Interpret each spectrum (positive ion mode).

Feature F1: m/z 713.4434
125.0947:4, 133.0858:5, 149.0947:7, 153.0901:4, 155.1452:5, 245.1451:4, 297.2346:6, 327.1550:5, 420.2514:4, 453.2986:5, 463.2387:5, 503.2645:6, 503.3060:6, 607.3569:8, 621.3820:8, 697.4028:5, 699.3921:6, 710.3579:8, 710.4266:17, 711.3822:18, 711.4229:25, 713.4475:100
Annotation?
Fragments with one fitting formula: 133.0858 C6H13O3+. Commonly read as 133.0858 (polyethylene glycol unit), though other structures fit. No formula scored well. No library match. RT 5.9 min.

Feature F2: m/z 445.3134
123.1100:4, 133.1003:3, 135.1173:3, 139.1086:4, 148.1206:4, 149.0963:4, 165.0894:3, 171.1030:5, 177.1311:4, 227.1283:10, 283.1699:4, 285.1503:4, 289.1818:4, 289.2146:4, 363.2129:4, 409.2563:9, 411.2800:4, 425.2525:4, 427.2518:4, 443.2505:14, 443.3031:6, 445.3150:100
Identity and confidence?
Fragments with one fitting formula: 149.0963 C10H13O+. No formula scored well. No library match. RT 4.6 min.

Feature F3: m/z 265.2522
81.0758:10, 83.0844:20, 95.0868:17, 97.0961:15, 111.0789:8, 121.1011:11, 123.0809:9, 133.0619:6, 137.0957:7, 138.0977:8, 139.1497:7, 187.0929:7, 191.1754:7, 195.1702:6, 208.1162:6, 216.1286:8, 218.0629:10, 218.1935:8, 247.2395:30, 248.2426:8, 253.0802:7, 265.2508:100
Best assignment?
Ion formula probably C18H33O+. RT 5.3 min.

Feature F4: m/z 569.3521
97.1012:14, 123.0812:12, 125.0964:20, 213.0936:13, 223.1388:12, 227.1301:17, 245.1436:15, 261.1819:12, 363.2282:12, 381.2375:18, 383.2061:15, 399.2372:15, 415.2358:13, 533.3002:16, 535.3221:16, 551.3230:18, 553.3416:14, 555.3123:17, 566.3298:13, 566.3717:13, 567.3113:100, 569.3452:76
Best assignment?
Fragments with one fitting formula: 97.1012 C7H13+. No formula scored well. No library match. RT 5.2 min.

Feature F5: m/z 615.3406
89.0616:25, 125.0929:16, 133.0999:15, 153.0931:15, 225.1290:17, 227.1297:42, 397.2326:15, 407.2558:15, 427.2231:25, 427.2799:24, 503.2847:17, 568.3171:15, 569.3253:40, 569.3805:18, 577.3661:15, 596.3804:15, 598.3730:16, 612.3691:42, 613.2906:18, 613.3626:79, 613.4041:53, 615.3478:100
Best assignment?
No formula scored well. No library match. RT 5.5 min.

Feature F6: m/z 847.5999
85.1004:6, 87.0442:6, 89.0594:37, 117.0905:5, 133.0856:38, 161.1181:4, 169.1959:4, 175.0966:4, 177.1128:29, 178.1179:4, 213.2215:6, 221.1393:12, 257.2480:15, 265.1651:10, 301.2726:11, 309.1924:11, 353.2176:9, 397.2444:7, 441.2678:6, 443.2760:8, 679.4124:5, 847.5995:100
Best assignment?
Ion C42H87O16+, likely [M+H]+ of C42H86O16; structure open. Likely class: Organooxygen compounds. Confidence 0.77. RT 6.4 min.
Ranked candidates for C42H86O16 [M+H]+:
- CCCCCCCCCCCCOCCOCCOCCOCCOCCOCCOCCOCCOCCOCCOCCOCCOCCOCCOCCO (0.33)
- something else (0.67)
Annotated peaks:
- 85.1004 C6H13+
- 87.0442 C4H7O2+
- 89.0594 C4H9O2+
- 117.0905 C6H13O2+
- 133.0856 C6H13O3+
- 175.0966 C8H15O4+
- 177.1128 C8H17O4+
- 213.2215 C14H29O+
- 257.2480 C16H33O2+
- 265.1651 C12H25O6+
- 301.2726 C18H37O3+
- 353.2176 C16H33O8+
- 441.2678 C20H41O10+
- 847.5995 C42H87O16+ precursor

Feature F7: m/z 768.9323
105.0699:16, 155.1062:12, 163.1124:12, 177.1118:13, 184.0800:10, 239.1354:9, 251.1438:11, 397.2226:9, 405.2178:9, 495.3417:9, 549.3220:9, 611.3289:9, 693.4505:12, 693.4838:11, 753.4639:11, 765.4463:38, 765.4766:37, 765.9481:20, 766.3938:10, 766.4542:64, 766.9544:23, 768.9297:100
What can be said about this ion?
Fragments with one fitting formula: 155.1062 C9H15O2+, 105.0699 C8H9+. No formula scored well. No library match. RT 5.9 min.

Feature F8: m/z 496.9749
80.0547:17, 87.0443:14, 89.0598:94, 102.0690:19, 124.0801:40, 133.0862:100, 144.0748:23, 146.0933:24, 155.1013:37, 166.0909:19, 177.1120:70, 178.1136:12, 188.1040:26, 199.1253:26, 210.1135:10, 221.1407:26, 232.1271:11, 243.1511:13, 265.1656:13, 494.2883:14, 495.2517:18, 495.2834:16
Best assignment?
Fragments with one fitting formula: 133.0862 C6H13O3+, 89.0598 C4H9O2+, 87.0443 C4H7O2+. Commonly read as 133.0862 (polyethylene glycol unit), 89.0598 (polyethylene glycol unit), though other structures fit. No formula scored well. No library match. RT 3.6 min.

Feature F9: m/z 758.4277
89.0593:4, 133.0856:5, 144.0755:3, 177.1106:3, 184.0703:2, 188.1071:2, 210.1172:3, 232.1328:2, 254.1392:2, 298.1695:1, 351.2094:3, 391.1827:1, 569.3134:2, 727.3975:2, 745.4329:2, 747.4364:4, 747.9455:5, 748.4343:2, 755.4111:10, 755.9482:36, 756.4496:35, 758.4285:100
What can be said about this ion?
Fragments with one fitting formula: 133.0856 C6H13O3+, 89.0593 C4H9O2+. Commonly read as 133.0856 (polyethylene glycol unit), though other structures fit. No formula scored well. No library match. RT 3.6 min.

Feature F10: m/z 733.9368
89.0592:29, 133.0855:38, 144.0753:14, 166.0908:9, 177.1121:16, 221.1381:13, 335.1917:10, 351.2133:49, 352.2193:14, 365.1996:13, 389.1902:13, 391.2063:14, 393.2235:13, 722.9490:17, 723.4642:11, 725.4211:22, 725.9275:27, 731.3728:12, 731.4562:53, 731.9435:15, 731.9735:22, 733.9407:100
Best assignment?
Fragments with one fitting formula: 133.0855 C6H13O3+, 89.0592 C4H9O2+. Commonly read as 133.0855 (polyethylene glycol unit), 89.0592 (polyethylene glycol unit), though other structures fit. No formula scored well. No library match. RT 3.6 min.

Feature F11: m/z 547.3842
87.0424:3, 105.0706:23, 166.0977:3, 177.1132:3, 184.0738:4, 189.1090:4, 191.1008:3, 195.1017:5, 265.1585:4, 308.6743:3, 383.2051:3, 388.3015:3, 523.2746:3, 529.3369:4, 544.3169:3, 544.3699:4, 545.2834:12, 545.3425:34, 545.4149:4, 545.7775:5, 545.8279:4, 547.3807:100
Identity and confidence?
Fragments with one fitting formula: 166.0977 C8H12N3O+. No formula scored well. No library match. RT 6.0 min.

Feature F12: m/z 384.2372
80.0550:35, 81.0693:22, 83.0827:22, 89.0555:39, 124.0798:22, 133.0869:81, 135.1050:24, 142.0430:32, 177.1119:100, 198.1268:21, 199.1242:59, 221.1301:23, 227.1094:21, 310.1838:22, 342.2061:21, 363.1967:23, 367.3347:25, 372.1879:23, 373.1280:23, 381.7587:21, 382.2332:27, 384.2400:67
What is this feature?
Fragments with one fitting formula: 81.0693 C6H9+. No formula scored well. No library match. RT 6.2 min.

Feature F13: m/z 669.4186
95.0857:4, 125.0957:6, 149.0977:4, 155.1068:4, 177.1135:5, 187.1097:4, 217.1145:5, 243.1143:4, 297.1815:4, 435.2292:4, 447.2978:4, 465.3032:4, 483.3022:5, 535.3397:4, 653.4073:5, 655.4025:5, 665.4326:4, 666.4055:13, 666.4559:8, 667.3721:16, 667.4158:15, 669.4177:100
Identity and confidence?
Fragments with one fitting formula: 155.1068 C9H15O2+, 125.0957 C8H13O+, 95.0857 C7H11+. No formula scored well. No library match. RT 5.9 min.

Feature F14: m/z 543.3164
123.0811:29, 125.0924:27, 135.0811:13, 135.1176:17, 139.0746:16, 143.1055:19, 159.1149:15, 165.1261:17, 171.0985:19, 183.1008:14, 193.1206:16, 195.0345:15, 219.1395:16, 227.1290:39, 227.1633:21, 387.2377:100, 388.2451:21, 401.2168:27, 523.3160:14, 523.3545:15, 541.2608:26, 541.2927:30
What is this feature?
Ion formula probably C28H47O10+. Another ion of the same compound would help confirm this. RT 4.4 min.

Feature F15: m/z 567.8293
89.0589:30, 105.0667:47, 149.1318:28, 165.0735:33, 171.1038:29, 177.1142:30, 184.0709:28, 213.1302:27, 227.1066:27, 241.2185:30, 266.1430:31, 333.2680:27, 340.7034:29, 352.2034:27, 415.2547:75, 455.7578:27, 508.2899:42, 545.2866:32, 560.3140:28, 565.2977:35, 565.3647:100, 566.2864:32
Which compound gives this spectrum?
Fragments with one fitting formula: 149.1318 C11H17+. No formula scored well. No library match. RT 6.0 min.

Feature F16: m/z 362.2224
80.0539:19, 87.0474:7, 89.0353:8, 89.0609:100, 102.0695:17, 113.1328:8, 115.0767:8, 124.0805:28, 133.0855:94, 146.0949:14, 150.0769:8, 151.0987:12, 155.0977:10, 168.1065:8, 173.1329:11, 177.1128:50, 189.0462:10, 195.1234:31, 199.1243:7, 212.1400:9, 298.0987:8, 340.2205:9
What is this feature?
Fragments with one fitting formula: 150.0769 C6H8N5+, 133.0855 C6H13O3+, 113.1328 C8H17+. Commonly read as 133.0855 (polyethylene glycol unit), though other structures fit. No formula scored well. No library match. RT 6.6 min.

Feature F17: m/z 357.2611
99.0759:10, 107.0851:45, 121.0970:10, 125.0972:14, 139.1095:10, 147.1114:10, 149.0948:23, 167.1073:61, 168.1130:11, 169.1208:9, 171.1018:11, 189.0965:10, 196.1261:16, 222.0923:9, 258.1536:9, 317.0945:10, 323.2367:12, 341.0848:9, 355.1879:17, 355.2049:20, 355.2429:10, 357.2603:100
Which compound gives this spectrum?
Fragments with one fitting formula: 121.0970 C4H13N2O2+, 107.0851 C8H11+. No formula scored well. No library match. RT 4.6 min.

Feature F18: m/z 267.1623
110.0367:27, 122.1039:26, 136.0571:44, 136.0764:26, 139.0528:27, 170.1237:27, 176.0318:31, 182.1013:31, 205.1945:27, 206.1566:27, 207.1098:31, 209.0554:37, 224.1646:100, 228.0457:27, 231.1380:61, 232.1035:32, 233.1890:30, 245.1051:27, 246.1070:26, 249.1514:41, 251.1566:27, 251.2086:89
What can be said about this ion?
Losses from the precursor: H2O to 249.1514. No formula scored well. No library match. RT 4.5 min.

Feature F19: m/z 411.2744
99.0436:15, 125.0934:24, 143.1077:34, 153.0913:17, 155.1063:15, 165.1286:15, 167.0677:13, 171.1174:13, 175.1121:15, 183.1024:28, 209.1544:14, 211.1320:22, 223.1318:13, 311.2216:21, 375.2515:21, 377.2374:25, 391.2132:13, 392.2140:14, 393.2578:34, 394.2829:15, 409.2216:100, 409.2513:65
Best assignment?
Fragments with one fitting formula: 155.1063 C9H15O2+, 153.0913 C9H13O2+, 99.0436 C5H7O2+. No formula scored well. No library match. RT 3.9 min.

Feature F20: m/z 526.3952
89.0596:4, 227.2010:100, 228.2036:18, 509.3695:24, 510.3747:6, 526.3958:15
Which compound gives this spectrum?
[M+NH4]+ of C26H52O9; probably CCCCCCCCCCCC(=O)OCCOCCOCCOCCOCCOCCOCCO or a near isomer. Confidence 0.72. RT 6.1 min.
Ranked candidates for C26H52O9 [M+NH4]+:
- CCCCCCCCCCCC(=O)OCCOCCOCCOCCOCCOCCOCCO (0.72)
- something else (0.28)
Annotated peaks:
- 227.2010 C14H27O2+
- 526.3958 C26H56NO9+ precursor

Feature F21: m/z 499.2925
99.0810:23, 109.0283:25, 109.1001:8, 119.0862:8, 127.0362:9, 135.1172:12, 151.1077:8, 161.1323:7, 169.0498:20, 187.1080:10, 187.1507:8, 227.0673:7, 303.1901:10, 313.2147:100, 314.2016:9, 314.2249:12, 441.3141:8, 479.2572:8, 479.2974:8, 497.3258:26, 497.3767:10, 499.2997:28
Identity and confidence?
Fragments with one fitting formula: 169.0498 C8H9O4+, 161.1323 C12H17+, 151.1077 C5H15N2O3+, 109.0283 C6H5O2+. No formula scored well. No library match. RT 5.8 min.

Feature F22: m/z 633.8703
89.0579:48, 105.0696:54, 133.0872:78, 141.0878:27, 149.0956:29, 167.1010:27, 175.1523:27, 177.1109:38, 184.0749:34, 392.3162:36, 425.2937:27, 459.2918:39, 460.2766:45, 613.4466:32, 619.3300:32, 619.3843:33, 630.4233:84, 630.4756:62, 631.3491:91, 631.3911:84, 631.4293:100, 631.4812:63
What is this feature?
Fragments with one fitting formula: 149.0956 C10H13O+, 105.0696 C8H9+. No formula scored well. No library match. RT 6.0 min.
